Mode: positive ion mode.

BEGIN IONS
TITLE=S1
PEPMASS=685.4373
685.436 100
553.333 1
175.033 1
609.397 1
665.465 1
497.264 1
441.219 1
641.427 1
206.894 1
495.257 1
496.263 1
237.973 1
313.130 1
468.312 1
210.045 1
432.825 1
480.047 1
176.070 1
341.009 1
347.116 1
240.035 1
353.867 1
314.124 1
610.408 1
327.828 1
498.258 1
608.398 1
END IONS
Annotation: Best ion formula, uncertain: C42H63NaO4P+. This ion alone may not settle the call. RT 643 s.

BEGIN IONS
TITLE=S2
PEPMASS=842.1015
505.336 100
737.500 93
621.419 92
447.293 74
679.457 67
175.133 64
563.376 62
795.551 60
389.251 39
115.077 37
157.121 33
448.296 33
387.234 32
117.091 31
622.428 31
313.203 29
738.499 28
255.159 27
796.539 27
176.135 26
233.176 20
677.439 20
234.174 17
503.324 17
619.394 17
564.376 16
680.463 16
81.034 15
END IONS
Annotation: Small ions: 117.091 C6H13O2+, 81.034 C5H5O+. RT 570 s.

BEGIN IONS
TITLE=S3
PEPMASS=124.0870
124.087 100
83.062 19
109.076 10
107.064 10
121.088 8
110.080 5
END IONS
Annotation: Ion formula C6H10N3+; adduct and structure open. RT 724 s.

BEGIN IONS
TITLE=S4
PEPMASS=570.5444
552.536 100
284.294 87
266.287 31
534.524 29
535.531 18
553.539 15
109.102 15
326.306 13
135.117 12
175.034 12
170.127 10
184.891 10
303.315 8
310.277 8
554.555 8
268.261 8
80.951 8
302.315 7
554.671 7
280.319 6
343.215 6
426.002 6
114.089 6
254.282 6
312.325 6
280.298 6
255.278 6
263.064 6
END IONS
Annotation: Probably Cer 35:0;O3, C35H71NO4, as [M+H]+. RT 615 s.
Assigned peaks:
  552.536 C35H70NO3+
  534.524 C35H68NO2+
  326.306 C20H40NO2+
  312.325 C20H42NO+
  284.294 C18H38NO+
  135.117 C10H15+
  109.102 C8H13+

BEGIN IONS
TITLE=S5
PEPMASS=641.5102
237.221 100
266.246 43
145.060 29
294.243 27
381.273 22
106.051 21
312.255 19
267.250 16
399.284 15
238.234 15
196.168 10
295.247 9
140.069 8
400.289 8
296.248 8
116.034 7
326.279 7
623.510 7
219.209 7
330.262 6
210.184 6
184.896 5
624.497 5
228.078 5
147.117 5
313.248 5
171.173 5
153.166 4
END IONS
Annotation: Tentatively NAGlySer 15:0/16:0, CCCCCCCCCCCCCCC(=O)OC(CCCCCCCC)CCCCCCC(=O)NCC(=O)NC(CO)C(=O)O or a related isomer (C36H68N2O7, [M+H]+). This scan alone may not settle the call. RT 588 s.
Candidates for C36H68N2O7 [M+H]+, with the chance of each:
  NAGlySer 15:0/16:0, CCCCCCCCCCCCCCC(=O)OC(CCCCCCCC)CCCCCCC(=O)NCC(=O)NC(CO)C(=O)O: 0.15
  CC(C)CCCCCCCCCCCC(=O)OC(CCCCCCCCCCC(C)C)CC(=O)NCC(=O)NC(CO)C(=O)O: 0.06
  CCCCCCCCCCCCCCCC(=O)OC(CCCCCCC)CCCCCCC(=O)NCC(=O)NC(CO)C(=O)O: 0.06
  CCCCCCCCCCCCCCCCCCCC(=O)OC(CCCC)CCCCCC(=O)NCC(=O)NC(CO)C(=O)O: 0.05
  CCCCCCCCCCCCCCCCC(=O)OC(CCCCCC)CCCCCCC(=O)NCC(=O)NC(CO)C(=O)O: 0.05
  something else: 0.63
Assigned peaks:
  399.284 C21H39N2O5+
  381.273 C21H37N2O4+
  330.262 C18H36NO4+
  313.248 C17H33N2O3+
  312.255 C21H32N2+•
  294.243 C18H32NO2+
  237.221 C16H29O+
  210.184 C13H24NO+
  147.117 C11H15+
  145.060 C5H9N2O3+
  116.034 C4H6NO3+

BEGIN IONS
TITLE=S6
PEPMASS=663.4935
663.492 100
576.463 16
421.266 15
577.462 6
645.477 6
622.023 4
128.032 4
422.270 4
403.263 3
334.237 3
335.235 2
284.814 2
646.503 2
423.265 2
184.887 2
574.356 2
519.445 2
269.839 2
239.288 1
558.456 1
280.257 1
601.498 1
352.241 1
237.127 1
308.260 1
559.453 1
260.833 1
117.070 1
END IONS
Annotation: Best ion formula, uncertain: C36H68N2NaO7+. This scan alone may not settle the call. RT 588 s.
Candidates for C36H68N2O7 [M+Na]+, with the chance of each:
  CC(C)CCCCCCCCCCCC(=O)OC(CCCCCCCCCCC(C)C)CC(=O)NCC(=O)NC(CO)C(=O)O: 0.28
  Topostin D (D640), CCCCCCCCCCCCCC(CC(=O)NCC(=O)NC(CO)C(=O)O)OC(=O)CCCCCCCCCCCC(C)C: 0.08
  something else: 0.64
Assigned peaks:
  663.492 C36H68N2NaO7+ (precursor)
  576.463 C35H62NO5+
  421.266 C21H38N2NaO5+
  334.237 C20H32NO3+
  237.127 C17H17O+
  128.032 C3H7NNaO3+
  117.070 C9H9+

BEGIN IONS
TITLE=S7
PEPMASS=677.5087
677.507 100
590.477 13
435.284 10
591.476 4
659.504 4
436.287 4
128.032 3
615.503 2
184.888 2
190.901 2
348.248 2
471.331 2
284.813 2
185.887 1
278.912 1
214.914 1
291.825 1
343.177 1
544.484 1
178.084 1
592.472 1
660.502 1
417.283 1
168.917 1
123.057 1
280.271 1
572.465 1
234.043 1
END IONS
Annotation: Ion C37H70N2NaO7+, likely [M+Na]+ of C37H70N2O7; structure open. This scan alone may not settle the call. RT 597 s.
Candidates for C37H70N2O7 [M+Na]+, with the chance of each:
  CC(C)CCCCCCCCCCCC(=O)OC(CCCCCCCCCCCC(C)C)CC(=O)NCC(=O)NC(CO)C(=O)O: 0.39
  NAGlySer 15:0/17:0, CCCCCCCCCCCCCCC(=O)OC(CCCCCCCC)CCCCCCCC(=O)NCC(=O)NC(CO)C(=O)O: 0.06
  CCCC(C)CCCCCCCCCC(CC(=O)NCC(=O)NC(CO)C(=O)O)OC(=O)CCCCCCCCCCCC(C)C: 0.04
  something else: 0.51
Assigned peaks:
  677.507 C37H70N2NaO7+ (precursor)
  435.284 C22H40N2NaO5+
  178.084 C8H13NNaO2+
  128.032 C3H7NNaO3+

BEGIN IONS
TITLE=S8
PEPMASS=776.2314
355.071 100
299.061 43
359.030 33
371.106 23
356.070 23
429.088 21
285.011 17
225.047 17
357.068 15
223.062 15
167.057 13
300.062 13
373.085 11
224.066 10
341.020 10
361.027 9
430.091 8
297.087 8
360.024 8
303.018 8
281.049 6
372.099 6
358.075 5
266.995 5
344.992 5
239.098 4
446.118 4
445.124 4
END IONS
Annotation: Likely siloxane background ion. RT 582 s.

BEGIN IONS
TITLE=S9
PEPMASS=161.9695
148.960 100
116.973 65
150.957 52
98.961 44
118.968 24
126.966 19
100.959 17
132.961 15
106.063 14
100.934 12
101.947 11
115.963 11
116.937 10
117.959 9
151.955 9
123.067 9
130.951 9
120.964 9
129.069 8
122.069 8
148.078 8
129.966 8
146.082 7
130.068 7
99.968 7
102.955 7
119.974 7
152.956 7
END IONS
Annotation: Likely inorganic or metal-containing ion. RT 731 s.

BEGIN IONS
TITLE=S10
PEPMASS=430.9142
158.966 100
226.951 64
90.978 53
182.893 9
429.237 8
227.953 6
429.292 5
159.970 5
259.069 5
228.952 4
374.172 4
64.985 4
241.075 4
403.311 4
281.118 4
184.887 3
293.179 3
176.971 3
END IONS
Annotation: Reads as salt cluster ion (C6H6O12Na7+). RT 728 s.

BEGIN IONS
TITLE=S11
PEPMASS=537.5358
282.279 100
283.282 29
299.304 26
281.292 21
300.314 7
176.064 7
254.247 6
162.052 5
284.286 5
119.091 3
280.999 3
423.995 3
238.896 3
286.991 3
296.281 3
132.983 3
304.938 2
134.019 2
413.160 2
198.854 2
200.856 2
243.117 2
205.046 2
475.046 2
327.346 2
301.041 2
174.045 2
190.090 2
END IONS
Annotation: Ion C34H69N2O2+, likely [M+H]+ of C34H68N2O2; structure open. This scan alone may not settle the call. RT 668 s.
Candidates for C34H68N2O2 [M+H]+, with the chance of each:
  N-[2-(hexadecanoylamino)ethyl]hexadecanamide, CCCCCCCCCCCCCCCC(=O)NCCNC(=O)CCCCCCCCCCCCCCC: 0.41
  something else: 0.59
Assigned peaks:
  299.304 C18H39N2O+
  282.279 C18H36NO+
  254.247 C16H32NO+

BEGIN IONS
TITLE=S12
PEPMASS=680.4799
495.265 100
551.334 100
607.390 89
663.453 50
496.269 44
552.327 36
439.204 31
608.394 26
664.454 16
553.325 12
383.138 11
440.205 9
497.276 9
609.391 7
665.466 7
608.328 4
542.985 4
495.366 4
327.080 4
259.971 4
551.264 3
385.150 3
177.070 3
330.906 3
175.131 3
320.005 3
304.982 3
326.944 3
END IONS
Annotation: Likely Tris(2,4-di-tert-butylphenyl)phosphate, CC(C)(C)c1ccc(OP(=O)(Oc2ccc(C(C)(C)C)cc2C(C)(C)C)Oc2ccc(C(C)(C)C)cc2C(C)(C)C)c(C(C)(C)C)c1 (C42H63O4P, [M+NH4]+). Class: Organic phosphoric acids and derivatives. RT 645 s.
Candidates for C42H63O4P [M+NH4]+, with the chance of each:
  Tris(2,4-di-tert-butylphenyl)phosphate, CC(C)(C)c1ccc(OP(=O)(Oc2ccc(C(C)(C)C)cc2C(C)(C)C)Oc2ccc(C(C)(C)C)cc2C(C)(C)C)c(C(C)(C)C)c1: 0.80
  something else: 0.20
Assigned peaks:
  663.453 C42H64O4P+
  607.390 C38H56O4P+
  495.265 C30H40O4P+
  439.204 C26H32O4P+

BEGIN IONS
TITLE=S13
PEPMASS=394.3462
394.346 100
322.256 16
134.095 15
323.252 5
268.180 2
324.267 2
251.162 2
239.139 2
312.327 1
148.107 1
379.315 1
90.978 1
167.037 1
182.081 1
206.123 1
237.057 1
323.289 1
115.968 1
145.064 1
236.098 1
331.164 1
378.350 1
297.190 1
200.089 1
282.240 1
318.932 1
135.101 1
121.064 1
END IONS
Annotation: Tentatively DODPA, CC(C)(C)CC(C)(C)c1ccc(Nc2ccc(C(C)(C)CC(C)(C)C)cc2)cc1 (C28H43N, [M+H]+). RT 581 s.

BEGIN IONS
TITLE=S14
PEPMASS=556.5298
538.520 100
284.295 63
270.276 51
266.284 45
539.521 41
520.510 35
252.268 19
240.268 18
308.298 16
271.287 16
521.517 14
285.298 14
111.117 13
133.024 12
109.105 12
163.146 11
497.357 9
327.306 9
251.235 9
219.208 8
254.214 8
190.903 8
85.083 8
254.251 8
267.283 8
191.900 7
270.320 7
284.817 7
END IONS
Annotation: Ion C34H70NO4+, likely [M+H]+ of C34H69NO4; structure open. Class: Sphingolipids. RT 599 s.
Assigned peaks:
  538.520 C34H68NO3+
  520.510 C34H66NO2+
  284.295 C18H38NO+
  266.284 C18H36N+
  252.268 C17H34N+
  240.268 C16H34N+
  111.117 C8H15+

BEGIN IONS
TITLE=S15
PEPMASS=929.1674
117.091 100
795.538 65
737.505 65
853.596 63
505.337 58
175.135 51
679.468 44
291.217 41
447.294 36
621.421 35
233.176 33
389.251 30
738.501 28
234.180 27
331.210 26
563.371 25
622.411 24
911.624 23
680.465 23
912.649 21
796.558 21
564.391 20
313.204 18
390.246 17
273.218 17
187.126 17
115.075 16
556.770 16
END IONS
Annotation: Small ions: 117.091 C6H13O2+, 115.075 C6H11O2+. RT 598 s.

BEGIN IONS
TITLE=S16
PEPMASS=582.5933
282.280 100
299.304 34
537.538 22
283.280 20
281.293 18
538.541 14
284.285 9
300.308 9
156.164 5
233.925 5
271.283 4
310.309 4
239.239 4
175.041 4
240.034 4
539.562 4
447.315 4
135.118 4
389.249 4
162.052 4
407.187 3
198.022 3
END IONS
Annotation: Tentatively N-[2-(hexadecanoylamino)ethyl]octadecanamide, CCCCCCCCCCCCCCCCCC(=O)NCCNC(=O)CCCCCCCCCCCCCCC or a related isomer (C36H72N2O2, [M+NH4]+). This scan alone may not settle the call. RT 668 s.
Candidates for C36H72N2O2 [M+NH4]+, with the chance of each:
  N-[2-(hexadecanoylamino)ethyl]octadecanamide, CCCCCCCCCCCCCCCCCC(=O)NCCNC(=O)CCCCCCCCCCCCCCC: 0.66
  something else: 0.34
Assigned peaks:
  282.280 C18H36NO+

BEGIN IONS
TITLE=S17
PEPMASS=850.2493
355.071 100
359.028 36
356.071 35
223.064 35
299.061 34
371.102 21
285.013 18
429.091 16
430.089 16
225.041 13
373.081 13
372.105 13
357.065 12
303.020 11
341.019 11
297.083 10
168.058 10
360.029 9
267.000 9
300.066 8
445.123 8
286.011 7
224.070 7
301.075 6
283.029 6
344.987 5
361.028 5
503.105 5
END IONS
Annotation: Likely siloxane background ion. RT 604 s.

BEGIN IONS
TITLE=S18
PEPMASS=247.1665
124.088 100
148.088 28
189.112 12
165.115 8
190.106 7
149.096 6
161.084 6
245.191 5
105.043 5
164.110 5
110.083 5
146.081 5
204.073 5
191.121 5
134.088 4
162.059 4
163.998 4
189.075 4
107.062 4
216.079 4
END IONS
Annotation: Ion formula C12H19N6+; adduct and structure open. This scan alone may not settle the call. RT 728 s.
Assigned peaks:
  148.088 C8H10N3+
  124.088 C6H10N3+

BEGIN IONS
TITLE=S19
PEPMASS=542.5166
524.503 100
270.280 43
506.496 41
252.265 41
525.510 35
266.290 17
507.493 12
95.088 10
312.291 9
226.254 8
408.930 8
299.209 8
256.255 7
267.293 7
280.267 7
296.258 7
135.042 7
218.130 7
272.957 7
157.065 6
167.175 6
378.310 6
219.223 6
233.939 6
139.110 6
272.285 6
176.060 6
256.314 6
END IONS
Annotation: Ion C33H68NO4+, likely [M+H]+ of C33H67NO4; structure open. This scan alone may not settle the call. RT 584 s.
Assigned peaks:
  524.503 C33H66NO3+
  296.258 C18H34NO2+
  270.280 C17H36NO+

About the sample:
Sample origin: Mus musculus
MS platform: impact
Study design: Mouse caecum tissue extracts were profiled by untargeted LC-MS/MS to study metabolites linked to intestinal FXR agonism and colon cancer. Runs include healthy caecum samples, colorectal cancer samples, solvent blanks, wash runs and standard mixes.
Extract: methanol-water (1:1)
Material: caecum tissue
Method: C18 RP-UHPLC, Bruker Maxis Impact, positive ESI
Health: healthy
Project: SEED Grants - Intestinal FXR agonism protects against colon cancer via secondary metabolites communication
